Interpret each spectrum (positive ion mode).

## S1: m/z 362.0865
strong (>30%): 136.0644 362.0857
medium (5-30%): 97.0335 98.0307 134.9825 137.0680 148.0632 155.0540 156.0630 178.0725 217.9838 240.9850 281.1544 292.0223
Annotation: Tentative composition C11H17N5O7P+. Observed at 0.9 min.
Possible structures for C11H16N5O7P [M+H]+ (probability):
COP(=O)(O)OCC1OC(n2cnc3c(N)ncnc32)C(O)C1O 0.21
2'-O-methyladenosine 5'-monophosphate, COC1C(O)C(COP(=O)(O)O)OC1n1cnc2c(N)ncnc21 0.10
Nc1ncnc2c1ncn2C1OC(COP(=O)(O)CO)C(O)C1O 0.07
COC1C(COP(=O)(O)O)OC(n2cnc3c(N)ncnc32)C1O 0.04
none of these 0.58

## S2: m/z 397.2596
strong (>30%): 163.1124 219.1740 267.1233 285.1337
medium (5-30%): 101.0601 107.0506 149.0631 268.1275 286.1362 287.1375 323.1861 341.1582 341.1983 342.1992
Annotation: [M+H]+ of C22H36O6; a weak lead is CC(C)(C)c1cc(CCC(=O)OCC(CO)(CO)CO)cc(C(C)(C)C)c1O or something close to it. Observed at 7.0 min.
Possible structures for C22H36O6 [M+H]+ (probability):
CC(C)(C)c1cc(CCC(=O)OCC(CO)(CO)CO)cc(C(C)(C)C)c1O 0.44
none of these 0.56
Peak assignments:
323.1861 C18H27O5+ (C4H10O lost)
285.1337 C14H21O6+
267.1233 C14H19O5+
163.1124 C11H15O+
101.0601 C5H9O2+

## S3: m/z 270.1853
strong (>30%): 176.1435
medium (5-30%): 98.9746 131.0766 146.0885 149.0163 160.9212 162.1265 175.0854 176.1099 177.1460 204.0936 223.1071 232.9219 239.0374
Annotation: Tentative composition C18H24NO+. Observed at 5.9 min.
Peak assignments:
176.1435 C12H18N+ (C6H6O lost)

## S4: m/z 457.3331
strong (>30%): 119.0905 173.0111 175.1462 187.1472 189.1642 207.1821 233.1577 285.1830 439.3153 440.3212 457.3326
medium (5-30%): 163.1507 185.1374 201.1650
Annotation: Tentative composition C29H45O4+. A better scan would help confirm this. Much of the strong signal is not assigned to this ion. Observed at 6.7 min.

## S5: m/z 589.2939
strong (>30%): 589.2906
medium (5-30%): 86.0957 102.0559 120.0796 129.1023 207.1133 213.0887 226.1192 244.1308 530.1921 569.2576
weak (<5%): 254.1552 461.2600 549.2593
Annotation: Low-mass fragments fit 129.1023 C6H13N2O+. Formula: undetermined. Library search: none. Observed at 4.1 min.

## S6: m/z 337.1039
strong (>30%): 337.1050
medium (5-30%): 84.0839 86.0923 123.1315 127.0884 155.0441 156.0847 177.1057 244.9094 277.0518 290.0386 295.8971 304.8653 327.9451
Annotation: Tentative composition C18H18NaO5+. Another ion of the same compound would help confirm this. Observed at 2.8 min.

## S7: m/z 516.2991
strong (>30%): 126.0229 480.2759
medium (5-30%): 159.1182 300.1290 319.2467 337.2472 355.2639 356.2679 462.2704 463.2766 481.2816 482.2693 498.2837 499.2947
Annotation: Composition C26H46NO7S+; not identified further. A better scan would help confirm this. Observed at 5.2 min.

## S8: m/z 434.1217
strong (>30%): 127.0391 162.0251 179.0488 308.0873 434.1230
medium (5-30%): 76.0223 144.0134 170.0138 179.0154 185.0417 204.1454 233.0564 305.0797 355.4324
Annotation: Precursor loses C5H7NO3 to 305.0797. Low-mass fragments fit 127.0391 C6H7O3+. Formula: undetermined. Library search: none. Observed at 1.6 min.

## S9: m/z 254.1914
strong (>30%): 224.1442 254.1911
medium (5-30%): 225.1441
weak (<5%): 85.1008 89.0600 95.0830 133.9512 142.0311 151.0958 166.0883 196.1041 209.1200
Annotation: Tentative composition C18H24N+. A better scan would help confirm this. Observed at 5.3 min.

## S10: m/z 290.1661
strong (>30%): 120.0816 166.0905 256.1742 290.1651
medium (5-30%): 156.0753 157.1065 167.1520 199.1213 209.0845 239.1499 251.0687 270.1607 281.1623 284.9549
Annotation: Precursor loses HF to 270.1607. Low-mass fragments fit 120.0816 C8H10N+. Possible markers: 120.0816 (phenylalanine immonium). Formula: undetermined. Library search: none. Observed at 3.4 min.

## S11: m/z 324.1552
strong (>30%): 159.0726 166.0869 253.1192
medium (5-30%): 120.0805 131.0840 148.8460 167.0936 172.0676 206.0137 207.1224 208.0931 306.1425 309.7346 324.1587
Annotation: Tentative composition C15H22N3O5+. A better scan would help confirm this. Observed at 2.5 min.

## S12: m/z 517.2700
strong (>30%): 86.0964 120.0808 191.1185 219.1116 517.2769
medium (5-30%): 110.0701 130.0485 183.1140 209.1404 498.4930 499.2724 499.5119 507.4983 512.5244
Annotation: Low-mass fragments fit 120.0808 C8H10N+, 86.0964 C5H12N+. Possible markers: 120.0808 (phenylalanine immonium), 86.0964 (leucine or isoleucine immonium). Formula: undetermined. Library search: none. Observed at 3.5 min.

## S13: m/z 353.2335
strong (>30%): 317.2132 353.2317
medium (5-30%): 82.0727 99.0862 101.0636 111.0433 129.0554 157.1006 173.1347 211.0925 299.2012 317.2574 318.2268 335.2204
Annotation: Tentative composition C20H33O5+. Observed at 5.3 min.

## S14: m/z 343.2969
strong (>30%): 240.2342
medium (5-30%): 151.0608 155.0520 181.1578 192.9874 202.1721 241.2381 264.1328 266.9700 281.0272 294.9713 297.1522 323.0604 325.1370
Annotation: Tentative composition C19H39N2O3+. A better scan would help confirm this. Observed at 6.6 min.

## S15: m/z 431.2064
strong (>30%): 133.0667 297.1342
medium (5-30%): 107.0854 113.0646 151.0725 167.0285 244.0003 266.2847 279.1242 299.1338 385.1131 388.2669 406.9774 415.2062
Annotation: Tentative composition C24H31O7+. A better scan would help confirm this. Much of the strong signal is not assigned to this ion. Observed at 7.1 min.

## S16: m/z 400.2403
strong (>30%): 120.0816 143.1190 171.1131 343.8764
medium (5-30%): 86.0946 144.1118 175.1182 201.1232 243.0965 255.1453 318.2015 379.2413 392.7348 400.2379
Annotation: Low-mass fragments fit 171.1131 C8H15N2O2+, 120.0816 C8H10N+. Possible markers: 120.0816 (phenylalanine immonium). Formula: undetermined. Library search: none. Observed at 4.1 min.

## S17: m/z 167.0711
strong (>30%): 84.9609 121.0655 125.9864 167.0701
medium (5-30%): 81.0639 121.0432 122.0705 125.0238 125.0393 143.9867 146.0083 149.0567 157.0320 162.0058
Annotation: Precursor loses C3H6 to 125.0238, CH2O2 to 121.0655. Low-mass fragments fit 125.0238 C6H5O3+, 121.0655 C8H9O+. Formula: undetermined. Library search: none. Observed at 3.7 min.

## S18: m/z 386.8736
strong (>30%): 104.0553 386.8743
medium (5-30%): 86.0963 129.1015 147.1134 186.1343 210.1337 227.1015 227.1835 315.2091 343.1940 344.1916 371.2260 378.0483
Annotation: Low-mass fragments fit 147.1134 C6H15N2O2+, 86.0963 C5H12N+. Possible markers: 86.0963 (leucine or isoleucine immonium). Formula: undetermined. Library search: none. Observed at 3.6 min.

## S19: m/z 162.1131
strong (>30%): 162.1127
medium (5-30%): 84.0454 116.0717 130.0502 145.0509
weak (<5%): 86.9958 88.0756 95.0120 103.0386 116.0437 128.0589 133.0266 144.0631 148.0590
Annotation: Composition C7H16NO3+; not identified further. Observed at 0.3 min.

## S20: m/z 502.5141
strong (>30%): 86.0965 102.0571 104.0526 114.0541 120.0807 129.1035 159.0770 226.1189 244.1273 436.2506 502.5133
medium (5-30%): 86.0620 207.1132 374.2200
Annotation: Low-mass fragments fit 159.0770 C6H11N2O3+, 120.0807 C8H10N+, 86.0965 C5H12N+. Possible markers: 120.0807 (phenylalanine immonium), 86.0965 (leucine or isoleucine immonium). Formula: undetermined. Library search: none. Observed at 4.2 min.

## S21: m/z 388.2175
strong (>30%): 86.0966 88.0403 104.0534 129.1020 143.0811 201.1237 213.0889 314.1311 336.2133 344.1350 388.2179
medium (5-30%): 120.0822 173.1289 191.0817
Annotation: Low-mass fragments fit 173.1289 C8H17N2O2+, 86.0966 C5H12N+. Possible markers: 86.0966 (leucine or isoleucine immonium). Formula: undetermined. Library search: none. Observed at 4.3 min.

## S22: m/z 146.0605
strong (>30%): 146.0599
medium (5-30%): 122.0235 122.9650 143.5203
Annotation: Composition C9H8NO+; not identified further. A better scan would help confirm this. Observed at 3.8 min.

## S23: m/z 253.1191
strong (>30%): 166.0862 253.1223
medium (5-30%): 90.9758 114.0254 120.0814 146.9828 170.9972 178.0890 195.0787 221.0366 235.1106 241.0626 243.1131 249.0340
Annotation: Low-mass fragments fit 120.0814 C8H10N+. Possible markers: 120.0814 (phenylalanine immonium). Ranked ion formulas (unconfirmed): C12H17N2O4+ (score 0.49, explains 26%). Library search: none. Observed at 1.8 min.

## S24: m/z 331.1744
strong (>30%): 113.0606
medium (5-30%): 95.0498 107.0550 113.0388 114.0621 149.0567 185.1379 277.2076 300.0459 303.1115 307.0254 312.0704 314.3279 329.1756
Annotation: Low-mass fragments fit 113.0606 C6H9O2+, 113.0388 C9H5+, 95.0498 C6H7O+. Formula: undetermined. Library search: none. Observed at 6.4 min.

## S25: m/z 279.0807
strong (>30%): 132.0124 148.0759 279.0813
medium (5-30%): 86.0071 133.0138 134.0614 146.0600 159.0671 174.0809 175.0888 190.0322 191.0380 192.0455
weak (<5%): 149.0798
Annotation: Low-mass fragments fit 146.0600 C9H8NO+. Formula: undetermined. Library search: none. Observed at 2.6 min.

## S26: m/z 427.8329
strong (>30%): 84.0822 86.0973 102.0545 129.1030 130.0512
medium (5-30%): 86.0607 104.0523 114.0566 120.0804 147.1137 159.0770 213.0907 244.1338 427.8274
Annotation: Low-mass fragments fit 159.0770 C6H11N2O3+, 147.1137 C6H15N2O2+, 129.1030 C6H13N2O+, 86.0973 C5H12N+, 86.0607 C4H8NO+. Possible markers: 86.0973 (leucine or isoleucine immonium). Formula: undetermined. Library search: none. Observed at 3.9 min.

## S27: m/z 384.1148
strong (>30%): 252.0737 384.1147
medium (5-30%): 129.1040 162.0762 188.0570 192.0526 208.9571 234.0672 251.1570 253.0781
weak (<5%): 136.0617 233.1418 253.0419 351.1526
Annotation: Likely S-N6-succinyladenosine, O=C(O)CC(Nc1ncnc2c1ncn2C1OC(CO)C(O)C1O)C(=O)O (C14H17N5O8, [M+H]+). Observed at 2.3 min.
Possible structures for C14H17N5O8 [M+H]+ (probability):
S-N6-succinyladenosine, O=C(O)CC(Nc1ncnc2c1ncn2C1OC(CO)C(O)C1O)C(=O)O 0.89
none of these 0.11
Peak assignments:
384.1147 C14H18N5O8+ (precursor)
253.0419 C5H9N4O8+
252.0737 C9H10N5O4+ (*n1cnc2c(NC(CC(=O)O)C(=O)O)ncnc21)
192.0526 C7H6N5O2+
188.0570 C8H6N5O+
162.0762 C6H12NO4+

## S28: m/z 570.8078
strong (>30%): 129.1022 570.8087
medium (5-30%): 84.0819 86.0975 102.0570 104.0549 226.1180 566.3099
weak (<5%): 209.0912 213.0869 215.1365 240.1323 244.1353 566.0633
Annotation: Low-mass fragments fit 129.1022 C6H13N2O+. Formula: undetermined. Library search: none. Observed at 3.7 min.

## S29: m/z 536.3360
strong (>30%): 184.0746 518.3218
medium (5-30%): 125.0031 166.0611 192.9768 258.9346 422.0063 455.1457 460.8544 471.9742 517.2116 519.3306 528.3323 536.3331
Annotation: Probably PC 18:1, C26H50NO8P, as [M+H]+. Observed at 6.6 min.

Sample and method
Organism or sample type: Mus musculus
MS platform: Bruker impact HD (Q-TOF)
Preparation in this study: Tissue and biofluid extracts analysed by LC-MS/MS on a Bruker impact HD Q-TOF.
Sample metadata: material: colon; treatment: poly(I:C) (maternal immune stimulation); time: embryonic day 17.5
Project: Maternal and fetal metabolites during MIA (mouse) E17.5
